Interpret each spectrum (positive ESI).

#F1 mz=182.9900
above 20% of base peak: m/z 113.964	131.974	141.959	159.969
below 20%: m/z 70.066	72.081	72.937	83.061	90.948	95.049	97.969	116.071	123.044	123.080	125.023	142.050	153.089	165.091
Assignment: Reads as inorganic or metal-containing ion. A better scan would help confirm this. (p = 0.78). It comes off at 33 s.

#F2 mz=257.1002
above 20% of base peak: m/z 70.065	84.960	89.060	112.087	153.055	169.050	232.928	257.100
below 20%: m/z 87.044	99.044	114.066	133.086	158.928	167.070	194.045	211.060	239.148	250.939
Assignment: Small ions: 89.060 C4H9O2+, 87.044 C4H7O2+, 70.065 C4H8N+. Often a marker: 89.060 (polyethylene glycol unit), 70.065 (proline immonium); isomers are possible. Formula: undetermined. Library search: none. It comes off at 34 s.

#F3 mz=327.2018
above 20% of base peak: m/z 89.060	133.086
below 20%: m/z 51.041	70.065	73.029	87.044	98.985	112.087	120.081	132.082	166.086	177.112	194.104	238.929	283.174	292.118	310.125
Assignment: Small ions: 112.087 C5H10N3+, 89.060 C4H9O2+, 87.044 C4H7O2+, 73.029 C3H5O2+, 70.065 C4H8N+. Often a marker: 89.060 (polyethylene glycol unit); isomers are possible. Formula: undetermined. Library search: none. It comes off at 36 s.

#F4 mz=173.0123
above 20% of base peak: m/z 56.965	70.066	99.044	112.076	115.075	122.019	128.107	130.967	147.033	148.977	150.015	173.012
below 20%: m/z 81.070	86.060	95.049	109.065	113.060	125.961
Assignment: Losses from the precursor: C3H6 to 130.967. Formula: undetermined. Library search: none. It comes off at 32 s.

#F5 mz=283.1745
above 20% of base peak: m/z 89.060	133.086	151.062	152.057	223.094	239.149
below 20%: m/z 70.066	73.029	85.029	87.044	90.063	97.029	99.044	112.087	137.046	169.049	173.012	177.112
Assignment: Small ions: 89.060 C4H9O2+, 87.044 C4H7O2+, 73.029 C3H5O2+, 70.066 C4H8N+. Often a marker: 89.060 (polyethylene glycol unit), 70.066 (proline immonium); isomers are possible. Formula: undetermined. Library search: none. It comes off at 28 s.

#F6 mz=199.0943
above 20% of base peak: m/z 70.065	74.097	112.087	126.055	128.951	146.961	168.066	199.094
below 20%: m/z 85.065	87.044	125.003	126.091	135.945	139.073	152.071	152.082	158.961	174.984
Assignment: Losses from the precursor: C2H4O2 to 139.073. Small ions: 87.044 C4H7O2+, 85.065 C5H9O+, 70.065 C4H8N+. Often a marker: 70.065 (proline immonium); isomers are possible. Formula: undetermined. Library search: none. It comes off at 29 s.

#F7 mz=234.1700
above 20% of base peak: m/z 58.066 [C3H8N+ (C8H16O4 lost)]	84.960	85.040	86.060 [C4H8NO+ (C7H16O3 lost)]	87.044 [C4H7O2+ (C7H17NO2 lost)]	89.060 [C4H9O2+ (C7H15NO2 lost)]	99.044 [C5H7O2+ (C6H17NO2 lost)]	103.039 [C4H7O3+ (C7H17NO lost)]	131.070 [C6H11O3+ (C5H13NO lost)]	171.982	175.097 [C8H15O4+ (C3H9N lost)]	189.007	192.123 [C8H18NO4+ (C3H6 lost)]	215.089
below 20%: m/z 56.965	57.070 [C4H9+ (C7H15NO4 lost)]	61.040	179.107
Assignment: Ion formula probably C11H24NO4+. A better scan would help confirm this. (p = 0.84). It comes off at 31 s.

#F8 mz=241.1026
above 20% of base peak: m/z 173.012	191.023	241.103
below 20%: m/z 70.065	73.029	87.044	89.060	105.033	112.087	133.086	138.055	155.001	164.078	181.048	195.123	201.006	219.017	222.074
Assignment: Small ions: 112.087 C5H10N3+, 89.060 C4H9O2+, 87.044 C4H7O2+, 73.029 C3H5O2+, 70.065 C4H8N+. Often a marker: 89.060 (polyethylene glycol unit), 70.065 (proline immonium); isomers are possible. Formula: undetermined. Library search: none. It comes off at 28 s.

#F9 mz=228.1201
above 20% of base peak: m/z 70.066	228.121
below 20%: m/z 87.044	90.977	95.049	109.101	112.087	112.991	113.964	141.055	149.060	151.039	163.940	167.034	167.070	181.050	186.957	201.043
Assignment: C9H19NNaO4+; most likely C9H19NO4 as [M+Na]+. No structure assigned. It comes off at 37 s.

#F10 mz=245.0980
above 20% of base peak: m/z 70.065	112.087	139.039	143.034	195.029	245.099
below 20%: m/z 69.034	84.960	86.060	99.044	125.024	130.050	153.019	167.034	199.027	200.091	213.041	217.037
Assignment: Small ions: 69.034 C4H5O+. Formula: undetermined. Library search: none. It comes off at 36 s.

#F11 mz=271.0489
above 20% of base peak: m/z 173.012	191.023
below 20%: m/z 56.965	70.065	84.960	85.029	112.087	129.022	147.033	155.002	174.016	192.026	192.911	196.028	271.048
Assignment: Reads as metal adduct ion. (p = 0.67). It comes off at 30 s.

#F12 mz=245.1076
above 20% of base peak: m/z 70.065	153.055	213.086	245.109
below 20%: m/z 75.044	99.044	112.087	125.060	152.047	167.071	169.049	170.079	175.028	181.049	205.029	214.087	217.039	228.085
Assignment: Small ions: 70.065 C4H8N+. Often a marker: 70.065 (proline immonium); isomers are possible. Formula: undetermined. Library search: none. It comes off at 28 s.

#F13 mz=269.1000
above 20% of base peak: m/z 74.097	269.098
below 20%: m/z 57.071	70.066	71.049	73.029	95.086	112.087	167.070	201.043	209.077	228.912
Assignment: Small ions: 112.087 C5H10N3+, 95.086 C7H11+, 74.097 C4H12N+, 73.029 C3H5O2+, 70.066 C4H8N+, 57.071 C4H9+. Often a marker: 70.066 (proline immonium); isomers are possible. Candidate ion formulas, none certain: C9H13N6O4+, score 0.17. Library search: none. It comes off at 35 s.

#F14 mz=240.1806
above 20% of base peak: m/z 89.060 [C4H9O2+ (C6H17NO3 lost)]	133.086	195.123 [C8H19O5+ (C2H7N lost)]
below 20%: m/z 70.065	90.063	105.034	107.070 [C4H11O3+ (piece *OCCOCCO)]	151.097 [C6H15O4+ (piece *OCCOCCOCCO)]	163.075	177.112 [C8H17O4+ (C2H9NO lost)]	196.126
Assignment: [M+NH4]+ of C10H22O5, probably 3,6,9,12-Tetraoxatetradecan-1-ol, CCOCCOCCOCCOCCO. Class: Organooxygen compounds. (p = 0.73). It comes off at 35 s.
Ranked candidates for C10H22O5 [M+NH4]+: 3,6,9,12-Tetraoxatetradecan-1-ol, CCOCCOCCOCCOCCO: 0.73; none of these: 0.27

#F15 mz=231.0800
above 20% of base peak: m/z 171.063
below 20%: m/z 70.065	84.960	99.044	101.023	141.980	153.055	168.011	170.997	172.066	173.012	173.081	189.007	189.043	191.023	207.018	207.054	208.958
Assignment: Small ions: 99.044 C5H7O2+, 70.065 C4H8N+. Formula: undetermined. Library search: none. It comes off at 30 s.

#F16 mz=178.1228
above 20% of base peak: m/z 119.049 [C8H7O+ (C3H9N lost)]	178.123 [C11H16NO+ precursor]
below 20%: m/z 55.935	56.965	58.066 [C3H8N+ (C8H8O lost)]	73.029	91.054 [C7H7+ (C4H9NO lost)]	99.044	105.034 [C7H5O+ (C4H11N lost)]	114.972	120.053	128.951	135.945	146.961	149.012	153.050	153.956	155.975
Assignment: C11H16NO+; most likely C11H16NO as [M]+. No structure assigned. (p = 0.81). It comes off at 32 s.
Ranked candidates for C11H16NO [M]+: trimethyl(phenacyl)azanium, C[N+](C)(C)CC(=O)c1ccccc1: 0.51; none of these: 0.49

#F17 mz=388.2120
above 20% of base peak: m/z 70.066 [C4H8N+]	74.097 [C4H12N+]	76.026	89.060	112.087	133.086	140.068	146.060 [C9H8NO+]	163.075 [C10H11O2+]	180.065 [C9H10NO3+]	329.083
below 20%: m/z 67.077	109.937
Assignment: Ion formula probably C22H30NO5+. A better scan would help confirm this. (p = 0.77). It comes off at 34 s.

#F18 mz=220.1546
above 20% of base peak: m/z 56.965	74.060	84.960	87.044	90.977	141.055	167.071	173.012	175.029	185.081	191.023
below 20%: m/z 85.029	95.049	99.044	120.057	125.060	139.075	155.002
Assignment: The ion is C10H22NO4+. A better scan would help confirm this. Much of the strong signal is not assigned to this ion. It comes off at 32 s.

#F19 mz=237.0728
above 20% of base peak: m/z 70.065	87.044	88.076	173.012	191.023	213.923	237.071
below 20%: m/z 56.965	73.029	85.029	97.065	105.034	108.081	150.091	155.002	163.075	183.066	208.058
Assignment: Small ions: 87.044 C4H7O2+, 85.029 C4H5O2+, 73.029 C3H5O2+. Formula: undetermined. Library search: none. It comes off at 27 s.

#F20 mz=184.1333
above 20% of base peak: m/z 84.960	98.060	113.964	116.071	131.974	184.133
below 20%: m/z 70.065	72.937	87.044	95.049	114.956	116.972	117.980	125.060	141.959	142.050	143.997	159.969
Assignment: C10H18NO2+; most likely C10H17NO2 as [M+H]+. No structure assigned. It comes off at 29 s.

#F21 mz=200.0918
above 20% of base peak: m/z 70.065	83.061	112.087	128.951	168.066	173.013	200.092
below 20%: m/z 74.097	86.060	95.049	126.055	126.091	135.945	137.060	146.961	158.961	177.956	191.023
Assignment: The ion is C9H14NO4+. It comes off at 27 s.

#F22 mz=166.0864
above 20% of base peak: m/z 84.960	120.081 [C8H10N+ phenylalanine immonium]
below 20%: m/z 102.970	103.054	105.034 [C7H5O+ (C2H7NO lost)]	107.049	120.981	121.084	125.986	131.049	143.997	149.060	166.086 [C9H12NO2+ precursor]
Assignment: [M+H]+ of C9H11NO2, probably Phenylalanine, NC(Cc1ccccc1)C(=O)O. (p = 0.83). It comes off at 33 s.
Ranked candidates for C9H11NO2 [M+H]+: Phenylalanine, NC(Cc1ccccc1)C(=O)O: 0.83; none of these: 0.17

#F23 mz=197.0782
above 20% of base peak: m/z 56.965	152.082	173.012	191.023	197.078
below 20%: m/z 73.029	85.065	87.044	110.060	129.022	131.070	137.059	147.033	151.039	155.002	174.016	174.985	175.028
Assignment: Ion formula probably C8H14NaO4+. A better scan would help confirm this. Much of the strong signal is not assigned to this ion. It comes off at 32 s.

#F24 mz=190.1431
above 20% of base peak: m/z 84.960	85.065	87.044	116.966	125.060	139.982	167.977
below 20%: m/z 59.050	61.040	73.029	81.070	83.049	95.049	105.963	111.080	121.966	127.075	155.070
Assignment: C9H20NO3+; most likely C9H16O3 as [M+NH4]+. No structure assigned. Much of the strong signal is not assigned to this ion. It comes off at 38 s.

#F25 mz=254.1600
above 20% of base peak: m/z 70.065	87.044 [C4H7O2+ (C6H17NO4 lost)]	112.087	163.097 [C7H15O4+ (C3H9NO2 lost)]	209.103 [C8H17O6+ (C2H7N lost)]	213.922
below 20%: m/z 57.070 [C4H9+ (C6H15NO6 lost)]	69.070 [C5H9+ (C5H15NO6 lost)]	103.039 [C4H7O3+ (C6H17NO3 lost)]	162.091	180.990	189.006	191.091 [C8H15O5+ (C2H9NO lost)]	195.064	207.018	213.008	231.933	236.091
Assignment: Ion formula probably C10H24NO6+. (p = 0.85). It comes off at 36 s.

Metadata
Organism: Homo sapiens
MS platform: Q Exactive
Study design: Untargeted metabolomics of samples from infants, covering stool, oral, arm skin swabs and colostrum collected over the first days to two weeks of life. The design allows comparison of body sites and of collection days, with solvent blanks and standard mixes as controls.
Run details: time: day 2; method: C18 reverse phase, positive ESI, Q Exactive; material: oral cavity swab; extract: ethanol-water (9:1)
